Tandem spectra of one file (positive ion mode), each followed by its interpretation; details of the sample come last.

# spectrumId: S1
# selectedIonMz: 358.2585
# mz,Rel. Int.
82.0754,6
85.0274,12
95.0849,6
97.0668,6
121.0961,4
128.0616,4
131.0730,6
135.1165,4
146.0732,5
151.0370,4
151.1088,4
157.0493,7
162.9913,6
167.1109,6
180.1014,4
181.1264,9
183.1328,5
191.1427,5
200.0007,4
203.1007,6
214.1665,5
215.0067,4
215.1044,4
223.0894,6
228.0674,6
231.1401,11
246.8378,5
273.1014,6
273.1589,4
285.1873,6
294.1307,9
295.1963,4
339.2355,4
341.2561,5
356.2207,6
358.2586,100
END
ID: Best ion formula, uncertain: C19H36NO5+. This spectrum alone may not be enough to confirm it. RT 5.1 min.

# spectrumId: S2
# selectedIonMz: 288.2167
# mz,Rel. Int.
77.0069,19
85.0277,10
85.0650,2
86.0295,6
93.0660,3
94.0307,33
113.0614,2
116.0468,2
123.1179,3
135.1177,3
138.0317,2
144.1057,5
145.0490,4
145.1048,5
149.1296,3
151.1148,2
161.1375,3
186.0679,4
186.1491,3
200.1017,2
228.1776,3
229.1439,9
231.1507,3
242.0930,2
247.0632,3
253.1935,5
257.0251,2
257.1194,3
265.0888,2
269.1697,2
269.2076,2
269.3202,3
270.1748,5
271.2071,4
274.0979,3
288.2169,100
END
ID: Best ion formula, uncertain: C15H30NO4+. A better scan would help confirm this. RT 5.1 min.

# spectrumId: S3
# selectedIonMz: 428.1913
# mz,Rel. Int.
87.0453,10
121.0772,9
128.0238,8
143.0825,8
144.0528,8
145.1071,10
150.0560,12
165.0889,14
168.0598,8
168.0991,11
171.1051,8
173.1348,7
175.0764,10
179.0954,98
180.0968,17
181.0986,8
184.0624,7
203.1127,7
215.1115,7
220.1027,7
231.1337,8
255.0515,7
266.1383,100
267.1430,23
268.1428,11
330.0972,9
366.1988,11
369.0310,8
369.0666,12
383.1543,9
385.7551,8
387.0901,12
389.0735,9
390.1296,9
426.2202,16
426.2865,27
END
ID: Precursor loses C6H10O5 to 266.1383. Low-mass fragments fit 145.1071 C5H13N4O+, 87.0453 C4H7O2+. No formula scored well. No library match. RT 5.1 min.

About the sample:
Organism or sample type: Mus musculus
Instrument: Bruker impact HD (Q-TOF)
Preparation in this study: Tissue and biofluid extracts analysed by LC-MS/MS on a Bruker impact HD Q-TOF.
Sample metadata: treatment: poly(I:C) (maternal immune stimulation); time: embryonic day 17.5; material: urine
Title: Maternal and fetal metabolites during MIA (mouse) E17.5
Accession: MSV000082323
